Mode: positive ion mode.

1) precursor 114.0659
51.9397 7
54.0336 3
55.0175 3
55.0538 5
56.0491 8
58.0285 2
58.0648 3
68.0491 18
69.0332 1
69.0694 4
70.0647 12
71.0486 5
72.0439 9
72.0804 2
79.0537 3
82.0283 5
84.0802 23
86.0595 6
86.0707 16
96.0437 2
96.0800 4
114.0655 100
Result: C4H8N3O+; most likely C4H7N3O as [M+H]+. No structure assigned. Elutes at 904 s.

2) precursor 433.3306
55.0539 4 C4H7+
57.0695 20 C4H9+
69.0694 8 C5H9+
71.0851 24 C5H11+
81.0694 4
83.0849 7 C6H11+
85.1006 18 C6H13+
95.0850 4
97.1006 6 C7H13+
109.1006 3
111.1161 4 C8H15+
139.0749 4
149.0227 19 C8H5O3+
151.0748 9 C9H11O2+
167.0698 100 C9H11O3+
Result: Tentative composition C27H45O4+. Confidence 0.80. Elutes at 904 s.

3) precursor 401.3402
57.0694 11 C4H9+
69.0693 9 C5H9+
71.0849 8 C5H11+
81.0692 27 C6H9+
93.0694 6 C7H9+
95.0848 27 C7H11+
105.0693 6 C8H9+
107.0848 8 C8H11+
109.1003 14 C8H13+
121.1002 7 C9H13+
123.1157 6 C9H15+
133.1004 7 C10H13+
135.1163 8 C10H15+
145.1004 8 C11H13+
147.1160 5 C11H15+
157.1002 8 C12H13+
159.1160 11 C12H15+
163.1110 5 C11H15O+
175.1108 12 C12H15O+
365.3195 10
383.3300 16
401.3407 100 C27H45O2+ (precursor)
Result: [M+H]+ of C27H44O2; probably 7-Oxocholesterol, CC(C)CCCC(C)C1CCC2C3C(=O)C=C4CC(O)CCC4(C)C3CCC12C or a near isomer. Likely class: Steroids and steroid derivatives. Confidence 0.76. Elutes at 907 s.
Candidates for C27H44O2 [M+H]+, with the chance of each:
7-Oxocholesterol, CC(C)CCCC(C)C1CCC2C3C(=O)C=C4CC(O)CCC4(C)C3CCC12C: 0.45
CC(C)CCCC(C)C1CCC2C3C(=O)C4OC45CCCCC5(C)C3CCC12C: 0.06
7-Dehydrocholesterol 5,6-oxide, CC(C)CCCC(C)C1CCC2C3=CC4OC45CC(O)CCC5(C)C3CCC21C: 0.04
other: 0.45

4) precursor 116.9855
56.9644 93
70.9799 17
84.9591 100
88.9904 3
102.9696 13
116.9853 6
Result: Likely inorganic or metal-containing ion. Confidence 0.80. Elutes at 906 s.

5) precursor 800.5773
57.0695 5 C4H9+
71.0851 4
86.0958 11 C5H12N+
95.0849 4 C7H11+
104.1065 5 C5H14NO+
124.9992 6 C2H6O4P+
184.0728 100 C5H15NO4P+
185.0756 5
Result: Tentative composition C44H83NO9P+. Likely class: Glycerophospholipids. Confidence 0.88. Elutes at 904 s.

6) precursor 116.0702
51.9397 8
56.0491 16 C3H6N+ (C2H4O2 lost)
58.0648 23 C3H8N+ (C2H2O2 lost)
69.0694 6
70.0647 100 C4H8N+ (CH2O2 lost)
71.0487 6 C4H7O+ (CH3NO lost)
74.0959 13
84.0438 7 C4H6NO+ (CH4O lost)
84.0802 7
86.0959 5
88.0751 11 C4H10NO+ (CO lost)
116.0702 6 C5H10NO2+ (precursor)
Result: [M+H]+ of C5H9NO2; best candidate, uncertain: Proline, O=C(O)C1CCCN1. Likely class: Carboxylic acids and derivatives. Confidence 0.68. Elutes at 905 s.
Candidates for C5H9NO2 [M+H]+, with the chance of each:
Proline, O=C(O)C1CCCN1: 0.68
other: 0.32

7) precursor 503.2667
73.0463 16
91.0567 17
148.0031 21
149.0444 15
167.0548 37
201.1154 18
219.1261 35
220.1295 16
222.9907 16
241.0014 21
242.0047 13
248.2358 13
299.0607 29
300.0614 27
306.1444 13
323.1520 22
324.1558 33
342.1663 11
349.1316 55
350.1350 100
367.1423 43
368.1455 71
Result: Fragments with one fitting formula: 149.0444 C6H5N4O+. Elutes at 904 s.

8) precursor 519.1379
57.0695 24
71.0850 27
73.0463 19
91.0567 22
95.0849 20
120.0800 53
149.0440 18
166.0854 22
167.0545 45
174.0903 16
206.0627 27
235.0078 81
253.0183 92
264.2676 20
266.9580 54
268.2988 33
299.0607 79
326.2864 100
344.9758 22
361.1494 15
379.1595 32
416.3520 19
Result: Likely siloxane background ion. Confidence 0.95. Elutes at 906 s.

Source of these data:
Species: Homo sapiens
Instrument: Orbitrap Fusion Lumos
Preparation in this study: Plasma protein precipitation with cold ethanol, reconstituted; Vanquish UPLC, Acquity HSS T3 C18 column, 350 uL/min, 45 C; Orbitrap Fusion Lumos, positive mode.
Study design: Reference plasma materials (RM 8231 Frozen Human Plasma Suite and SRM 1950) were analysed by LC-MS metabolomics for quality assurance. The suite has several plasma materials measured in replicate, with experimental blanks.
Method: C18 HSS T3, positive mode
Extract: cold ethanol protein precipitation
Material: plasma (NIST SRM 1950)
Dataset: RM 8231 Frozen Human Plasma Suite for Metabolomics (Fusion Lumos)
